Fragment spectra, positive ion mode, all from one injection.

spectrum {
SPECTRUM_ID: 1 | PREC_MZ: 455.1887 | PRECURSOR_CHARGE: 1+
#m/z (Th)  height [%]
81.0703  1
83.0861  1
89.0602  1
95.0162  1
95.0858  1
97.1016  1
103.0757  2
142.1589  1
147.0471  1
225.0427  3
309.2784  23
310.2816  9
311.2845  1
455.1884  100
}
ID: The ion is C20H32NaO10+. Another ion of the same compound would help confirm this. Observed at 7.8 min.

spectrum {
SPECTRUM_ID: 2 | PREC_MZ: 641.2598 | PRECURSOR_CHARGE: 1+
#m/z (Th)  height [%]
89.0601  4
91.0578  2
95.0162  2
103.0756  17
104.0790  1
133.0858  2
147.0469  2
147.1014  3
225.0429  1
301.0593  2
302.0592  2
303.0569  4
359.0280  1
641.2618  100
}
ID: By mass alone: 89.0601 C4H9O2+. Commonly read as 89.0601 (polyethylene glycol unit), though other structures fit. Observed at 7.8 min.

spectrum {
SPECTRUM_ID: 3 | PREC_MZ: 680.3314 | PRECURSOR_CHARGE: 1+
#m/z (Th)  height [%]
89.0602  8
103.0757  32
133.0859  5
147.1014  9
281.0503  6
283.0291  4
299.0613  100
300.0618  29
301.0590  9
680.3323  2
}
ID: Likely siloxane background ion. Confidence 0.95. Observed at 7.8 min.

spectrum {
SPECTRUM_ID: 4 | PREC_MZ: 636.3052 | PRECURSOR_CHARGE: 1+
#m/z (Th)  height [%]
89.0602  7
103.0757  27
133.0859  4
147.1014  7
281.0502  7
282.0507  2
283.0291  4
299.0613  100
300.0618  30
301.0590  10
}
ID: Likely siloxane background ion. Confidence 0.95. Observed at 7.8 min.

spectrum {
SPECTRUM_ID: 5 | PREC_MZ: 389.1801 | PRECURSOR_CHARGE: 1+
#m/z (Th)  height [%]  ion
83.0497  8  C5H7O+
111.0443  15  C6H7O2+
127.0754  5  C7H11O2+
129.0548  5  C6H9O3+
149.0233  98  C8H5O3+
155.0702  100
156.0735  11
167.0338  10  C8H7O4+
173.0808  32
174.0845  4
217.1068  17  C10H17O5+
261.1331  4  C12H21O6+
345.1568  5  C16H25O8+
389.1801  36  C18H29O9+ (precursor)
}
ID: [M+H]+ of C18H28O9; best candidate, uncertain: 1,4,7,14,17-pentaoxacyclotricosane-8,13,18,23-tetrone, O=C1CCCCC(=O)OCCOC(=O)CCCCC(=O)OCCOCCO1. Confidence 0.65. Observed at 7.9 min.
Candidates for C18H28O9 [M+H]+, with the chance of each: 1,4,7,14,17-pentaoxacyclotricosane-8,13,18,23-tetrone, O=C1CCCCC(=O)OCCOC(=O)CCCCC(=O)OCCOCCO1, p=0.65; not listed, p=0.35

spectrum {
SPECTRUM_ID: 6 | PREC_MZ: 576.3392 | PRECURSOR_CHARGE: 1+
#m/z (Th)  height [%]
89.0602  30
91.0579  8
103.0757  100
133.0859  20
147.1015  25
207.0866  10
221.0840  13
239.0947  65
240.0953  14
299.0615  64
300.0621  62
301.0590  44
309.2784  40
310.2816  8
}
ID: By mass alone: 89.0602 C4H9O2+. Commonly read as 89.0602 (polyethylene glycol unit), though other structures fit. Observed at 7.9 min.

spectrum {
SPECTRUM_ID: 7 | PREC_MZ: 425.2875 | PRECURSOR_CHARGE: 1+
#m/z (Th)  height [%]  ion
87.0446  1
89.0601  1
103.0757  17  C5H11O2+
104.0791  1
147.1014  2  C7H15O3+
163.0603  1  C6H11O5+
167.0555  1  C5H11O6+
169.0347  1
181.0709  4  C6H13O6+
182.0715  1
207.0866  2  C8H15O6+
225.0425  1
425.2870  100  C22H42NaO6+ (precursor)
}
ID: [M+Na]+ of C22H42O6; probably Span 40, CCCCCCCCCCCCCCCC(=O)OCC(O)C1OCC(O)C1O or a near isomer. This scan alone may not settle the call. Confidence 0.74. Observed at 7.9 min.
Candidates for C22H42O6 [M+Na]+, with the chance of each: Span 40, CCCCCCCCCCCCCCCC(=O)OCC(O)C1OCC(O)C1O, p=0.34; not listed, p=0.66

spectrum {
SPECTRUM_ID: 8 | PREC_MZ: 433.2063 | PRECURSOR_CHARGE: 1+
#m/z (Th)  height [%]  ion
83.0497  7  C5H7O+
103.0756  3
111.0443  15  C6H7O2+
113.0599  2
127.0754  5  C7H11O2+
129.0546  3
155.0701  100
156.0735  10
173.0807  22
174.0841  2
217.1068  15  C10H17O5+
225.0426  2
389.1801  8  C18H29O9+
433.2064  30  C20H33O10+ (precursor)
}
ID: [M+H]+ of C20H32O10; best candidate, uncertain: 1,4,7,14,17,20-hexaoxacyclohexacosane-8,13,21,26-tetrone, O=C1CCCCC(=O)OCCOCCOC(=O)CCCCC(=O)OCCOCCO1. Confidence 0.67. Observed at 7.9 min.
Candidates for C20H32O10 [M+H]+, with the chance of each: 1,4,7,14,17,20-hexaoxacyclohexacosane-8,13,21,26-tetrone, O=C1CCCCC(=O)OCCOCCOC(=O)CCCCC(=O)OCCOCCO1, p=0.67; not listed, p=0.33

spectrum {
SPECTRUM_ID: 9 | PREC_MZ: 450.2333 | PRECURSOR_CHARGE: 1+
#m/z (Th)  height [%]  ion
83.0496  4  C5H7O+
89.0602  8  C4H9O2+
103.0757  6  C5H11O2+
111.0443  12  C6H7O2+
133.0860  4
155.0702  100
156.0736  10
173.0808  21
217.1069  17  C10H17O5+
309.2781  8
389.1797  10  C18H29O9+
433.2065  83  C20H33O10+
434.2098  24
435.2111  3
}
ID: Likely 1,4,7,14,17,20-hexaoxacyclohexacosane-8,13,21,26-tetrone, O=C1CCCCC(=O)OCCOCCOC(=O)CCCCC(=O)OCCOCCO1 (C20H32O10, [M+NH4]+). Confidence 0.74. Observed at 8.0 min.
Candidates for C20H32O10 [M+NH4]+, with the chance of each: 1,4,7,14,17,20-hexaoxacyclohexacosane-8,13,21,26-tetrone, O=C1CCCCC(=O)OCCOCCOC(=O)CCCCC(=O)OCCOCCO1, p=0.74; not listed, p=0.26

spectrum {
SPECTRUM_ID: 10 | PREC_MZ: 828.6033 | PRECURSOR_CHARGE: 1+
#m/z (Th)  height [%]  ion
81.0704  2
83.0861  3
87.0445  3
89.0602  24  C4H9O2+
95.0860  3
97.1016  2
103.0757  14  C5H11O2+
133.0859  16
147.1015  3
177.1121  4  C8H17O4+
309.2785  100  C20H37O2+
310.2818  24
353.3044  2
}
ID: Tentatively CCCCCCCCC=CCCCCCCCC(=O)OCCOCCOCCOCCOCCOCCOCCOCCOCCOCCOCCOCCO or a related isomer (C42H82O14, [M+NH4]+). Confidence 0.68. Observed at 8.1 min.
Candidates for C42H82O14 [M+NH4]+, with the chance of each: CCCCCCCCC=CCCCCCCCC(=O)OCCOCCOCCOCCOCCOCCOCCOCCOCCOCCOCCOCCO, p=0.68; not listed, p=0.32

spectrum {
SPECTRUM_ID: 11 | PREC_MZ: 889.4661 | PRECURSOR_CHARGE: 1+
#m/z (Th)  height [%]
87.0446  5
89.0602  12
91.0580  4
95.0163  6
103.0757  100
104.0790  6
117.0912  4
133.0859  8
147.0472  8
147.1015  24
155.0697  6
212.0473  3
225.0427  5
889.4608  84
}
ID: By mass alone: 89.0602 C4H9O2+, 87.0446 C4H7O2+. Observed at 8.1 min.

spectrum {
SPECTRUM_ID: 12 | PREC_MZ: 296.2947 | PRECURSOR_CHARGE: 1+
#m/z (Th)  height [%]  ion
81.0704  9  C6H9+
83.0861  14  C6H11+
85.1017  9  C6H13+
89.0602  36
95.0860  11  C7H11+
97.1016  15  C7H13+
100.0760  14  C5H10NO+
103.0757  47
114.0915  17  C6H12NO+
128.1070  17  C7H14NO+
133.0876  17
142.1226  12  C8H16NO+
186.2215  24  C12H28N+
296.2944  100  C19H38NO+ (precursor)
}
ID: Likely formula C19H37NO ([M+H]+, ion C19H38NO+). Confidence 0.83. Observed at 8.1 min.

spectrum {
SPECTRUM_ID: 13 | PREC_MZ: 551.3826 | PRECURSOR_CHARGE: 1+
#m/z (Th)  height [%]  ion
83.0861  7  C6H11+
89.0602  7
103.0757  27  C5H11O2+
133.0877  5
147.1034  5
281.2469  6
387.2986  4  C22H40N2NaO2+
405.3108  9
406.3171  5
407.3031  28  C25H40N2NaO+
408.3064  8
451.2926  77  C26H40N2NaO3+
452.2961  28
551.3818  100  C32H52N2NaO4+ (precursor)
}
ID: Ion formula probably C32H52N2NaO4+. Another ion of the same compound would help confirm this. Confidence 0.70. Observed at 8.2 min.

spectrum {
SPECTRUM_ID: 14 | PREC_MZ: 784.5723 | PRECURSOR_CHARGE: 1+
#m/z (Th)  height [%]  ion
83.0861  3
87.0445  4  C4H7O2+
89.0602  28  C4H9O2+
95.0163  5
95.0859  4
97.1017  3
103.0757  56  C5H11O2+
133.0859  17
147.0471  6
147.1015  11  C7H15O3+
155.0700  3
177.1119  5  C8H17O4+
309.2784  100  C20H37O2+
310.2818  26
}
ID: Likely formula C40H78O13 ([M+NH4]+, ion C40H82NO13+). Confidence 0.80. Observed at 8.2 min.
Candidates for C40H78O13 [M+NH4]+, with the chance of each: CCCCCCCCC=CCCCCCCCC(=O)OCCOCCOCCOCCOCCOCCOCCOCCOCCOCCOCCO (in silico), p=0.11; not listed, p=0.89

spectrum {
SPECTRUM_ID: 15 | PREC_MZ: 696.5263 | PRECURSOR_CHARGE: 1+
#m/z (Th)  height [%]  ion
81.0704  2
83.0861  3
87.0445  2
89.0602  18  C4H9O2+
95.0859  2
103.0757  22  C5H11O2+
133.0859  12
147.1015  4  C7H15O3+
177.1122  3
309.2785  100  C20H37O2+
310.2817  25
311.2847  2
}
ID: Tentatively CCCCCCCCC=CCCCCCCCC(=O)OCCOCCOCCOCCOCCOCCOCCOCCOCCO or a related isomer (C36H70O11, [M+NH4]+). Likely class: Fatty Acyls. Confidence 0.64. Observed at 8.2 min.
Candidates for C36H70O11 [M+NH4]+, with the chance of each: CCCCCCCCC=CCCCCCCCC(=O)OCCOCCOCCOCCOCCOCCOCCOCCOCCO, p=0.64; not listed, p=0.36

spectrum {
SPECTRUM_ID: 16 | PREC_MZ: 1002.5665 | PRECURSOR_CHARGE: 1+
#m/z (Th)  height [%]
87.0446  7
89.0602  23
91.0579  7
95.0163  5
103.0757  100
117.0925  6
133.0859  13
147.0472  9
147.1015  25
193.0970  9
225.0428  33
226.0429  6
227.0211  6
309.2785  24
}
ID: By mass alone: 89.0602 C4H9O2+, 87.0446 C4H7O2+. Commonly read as 89.0602 (polyethylene glycol unit), though other structures fit. Observed at 8.3 min.

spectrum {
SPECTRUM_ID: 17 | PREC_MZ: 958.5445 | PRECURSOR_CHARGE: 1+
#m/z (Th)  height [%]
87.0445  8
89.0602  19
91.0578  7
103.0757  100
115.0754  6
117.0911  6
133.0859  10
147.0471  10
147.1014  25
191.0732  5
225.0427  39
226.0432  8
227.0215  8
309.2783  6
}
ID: By mass alone: 89.0602 C4H9O2+, 87.0445 C4H7O2+. Commonly read as 89.0602 (polyethylene glycol unit), though other structures fit. Observed at 8.3 min.

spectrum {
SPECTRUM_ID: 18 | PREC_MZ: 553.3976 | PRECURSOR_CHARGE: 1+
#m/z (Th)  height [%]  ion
103.0756  3
409.3182  7  C25H42N2NaO+
410.3217  2
435.2977  2
453.3081  93  C26H42N2NaO3+
454.3114  32
455.3141  3
553.3970  100  C32H54N2NaO4+ (precursor)
}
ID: Likely formula C32H54N2O4 ([M+Na]+, ion C32H54N2NaO4+). Another ion of the same compound would help confirm this. Confidence 0.84. Observed at 8.3 min.

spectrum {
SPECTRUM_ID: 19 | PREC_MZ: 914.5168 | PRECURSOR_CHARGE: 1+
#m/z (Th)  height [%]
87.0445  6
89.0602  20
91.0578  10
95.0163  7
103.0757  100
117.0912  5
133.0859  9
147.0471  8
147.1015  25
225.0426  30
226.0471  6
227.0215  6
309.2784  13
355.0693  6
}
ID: By mass alone: 89.0602 C4H9O2+, 87.0445 C4H7O2+. Commonly read as 89.0602 (polyethylene glycol unit), though other structures fit. Observed at 8.4 min.

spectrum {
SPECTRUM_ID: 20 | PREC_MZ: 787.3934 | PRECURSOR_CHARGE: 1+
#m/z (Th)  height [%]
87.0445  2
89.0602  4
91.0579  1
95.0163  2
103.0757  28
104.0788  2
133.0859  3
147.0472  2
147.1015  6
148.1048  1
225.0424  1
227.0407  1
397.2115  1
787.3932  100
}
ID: By mass alone: 89.0602 C4H9O2+, 87.0445 C4H7O2+. Observed at 8.4 min.

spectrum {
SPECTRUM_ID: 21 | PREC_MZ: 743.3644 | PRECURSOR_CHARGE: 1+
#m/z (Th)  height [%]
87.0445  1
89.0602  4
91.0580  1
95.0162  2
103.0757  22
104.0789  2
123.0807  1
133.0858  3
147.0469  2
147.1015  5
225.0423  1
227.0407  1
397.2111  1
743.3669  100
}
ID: By mass alone: 89.0602 C4H9O2+, 87.0445 C4H7O2+. Commonly read as 89.0602 (polyethylene glycol unit), though other structures fit. Observed at 8.5 min.

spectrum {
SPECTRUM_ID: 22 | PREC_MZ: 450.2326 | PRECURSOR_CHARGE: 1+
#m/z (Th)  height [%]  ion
83.0497  4  C5H7O+
111.0443  12  C6H7O2+
127.0757  3
129.0546  4
155.0702  100
156.0736  10
173.0808  23
217.1069  17  C10H17O5+
261.1330  3
389.1802  10  C18H29O9+
390.1845  3
433.2066  74  C20H33O10+
434.2098  21
435.2105  3
}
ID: Likely 1,4,7,14,17,20-hexaoxacyclohexacosane-8,13,21,26-tetrone, O=C1CCCCC(=O)OCCOCCOC(=O)CCCCC(=O)OCCOCCO1 (C20H32O10, [M+NH4]+). Likely class: Carboxylic acids and derivatives. Confidence 0.74. Observed at 8.5 min.
Candidates for C20H32O10 [M+NH4]+, with the chance of each: 1,4,7,14,17,20-hexaoxacyclohexacosane-8,13,21,26-tetrone, O=C1CCCCC(=O)OCCOCCOC(=O)CCCCC(=O)OCCOCCO1, p=0.74; not listed, p=0.26

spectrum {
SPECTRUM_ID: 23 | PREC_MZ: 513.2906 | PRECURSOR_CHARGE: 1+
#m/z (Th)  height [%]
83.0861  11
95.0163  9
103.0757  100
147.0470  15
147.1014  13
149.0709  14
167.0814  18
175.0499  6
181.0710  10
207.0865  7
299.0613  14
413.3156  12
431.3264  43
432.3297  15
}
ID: By mass alone: 83.0861 C6H11+. Observed at 8.6 min.

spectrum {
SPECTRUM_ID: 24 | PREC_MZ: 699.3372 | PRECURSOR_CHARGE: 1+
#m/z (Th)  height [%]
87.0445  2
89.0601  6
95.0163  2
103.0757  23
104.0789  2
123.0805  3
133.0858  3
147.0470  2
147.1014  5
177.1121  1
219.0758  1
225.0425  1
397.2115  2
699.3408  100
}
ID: By mass alone: 89.0601 C4H9O2+, 87.0445 C4H7O2+. Commonly read as 89.0601 (polyethylene glycol unit), though other structures fit. Observed at 8.6 min.

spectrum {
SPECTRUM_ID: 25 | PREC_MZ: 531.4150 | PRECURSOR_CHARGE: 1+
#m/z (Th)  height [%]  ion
83.0860  14  C6H11+
97.1016  6  C7H13+
103.0757  19  C5H11O2+
123.0917  7  C7H11N2+
149.0708  26  C8H9N2O+
167.0814  42  C8H11N2O2+
168.0849  4
175.0499  6  C9H7N2O2+
245.1286  4  C14H17N2O2+
387.3366  6  C25H43N2O+
413.3158  21  C26H41N2O2+
414.3189  7
431.3264  100  C26H43N2O3+
432.3295  37
}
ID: Likely formula C32H54N2O4 ([M+H]+, ion C32H55N2O4+). Confidence 0.89. Observed at 8.6 min.

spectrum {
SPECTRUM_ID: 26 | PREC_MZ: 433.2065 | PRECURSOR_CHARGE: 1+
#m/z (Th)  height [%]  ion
83.0497  7  C5H7O+
101.0600  2
111.0443  16  C6H7O2+
113.0599  2
127.0754  5  C7H11O2+
129.0546  4
155.0701  100
156.0735  10
173.0807  21
174.0842  2
217.1068  15  C10H17O5+
218.1101  2
389.1800  8  C18H29O9+
433.2064  30  C20H33O10+ (precursor)
}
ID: [M+H]+ of C20H32O10; best candidate, uncertain: 1,4,7,14,17,20-hexaoxacyclohexacosane-8,13,21,26-tetrone, O=C1CCCCC(=O)OCCOCCOC(=O)CCCCC(=O)OCCOCCO1. Likely class: Carboxylic acids and derivatives. Confidence 0.67. Observed at 8.7 min.
Candidates for C20H32O10 [M+H]+, with the chance of each: 1,4,7,14,17,20-hexaoxacyclohexacosane-8,13,21,26-tetrone, O=C1CCCCC(=O)OCCOCCOC(=O)CCCCC(=O)OCCOCCO1, p=0.67; not listed, p=0.33

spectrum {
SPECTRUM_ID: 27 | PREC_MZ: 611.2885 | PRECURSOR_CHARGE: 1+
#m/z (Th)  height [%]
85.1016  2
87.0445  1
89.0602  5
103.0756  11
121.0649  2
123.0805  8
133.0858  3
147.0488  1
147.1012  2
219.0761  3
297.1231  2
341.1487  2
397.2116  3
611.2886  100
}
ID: By mass alone: 89.0602 C4H9O2+, 87.0445 C4H7O2+, 85.1016 C6H13+. Commonly read as 89.0602 (polyethylene glycol unit), though other structures fit. Observed at 8.7 min.

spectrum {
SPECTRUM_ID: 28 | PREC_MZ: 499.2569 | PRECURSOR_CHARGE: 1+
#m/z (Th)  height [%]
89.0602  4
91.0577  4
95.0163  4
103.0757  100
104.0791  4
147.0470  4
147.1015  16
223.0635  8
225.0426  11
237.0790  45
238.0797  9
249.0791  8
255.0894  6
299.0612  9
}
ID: Candidate ion formulas, none certain: C22H43O10S+, score 0.55. If right, neutral C22H42O10S, [M+H]+. Under C22H43O10S+: assigned ions: 255.0894 C9H19O6S+, 249.0791 C10H17O5S+, 237.0790 C9H17O5S+, 225.0426 C7H13O6S+, 223.0635 C8H15O5S+, 147.1015 C7H15O3+, 103.0757 C5H11O2+. Observed at 8.7 min.

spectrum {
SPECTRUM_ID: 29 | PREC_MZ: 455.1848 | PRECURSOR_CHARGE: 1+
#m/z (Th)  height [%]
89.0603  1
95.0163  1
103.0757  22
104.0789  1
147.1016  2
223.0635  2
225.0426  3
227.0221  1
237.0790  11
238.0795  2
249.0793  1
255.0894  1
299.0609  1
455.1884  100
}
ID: Candidate ion formulas, none certain: C21H31N2O7S+, score 0.17. Observed at 8.7 min.

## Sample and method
Species: Homo sapiens
Acquired on: Q Exactive
Study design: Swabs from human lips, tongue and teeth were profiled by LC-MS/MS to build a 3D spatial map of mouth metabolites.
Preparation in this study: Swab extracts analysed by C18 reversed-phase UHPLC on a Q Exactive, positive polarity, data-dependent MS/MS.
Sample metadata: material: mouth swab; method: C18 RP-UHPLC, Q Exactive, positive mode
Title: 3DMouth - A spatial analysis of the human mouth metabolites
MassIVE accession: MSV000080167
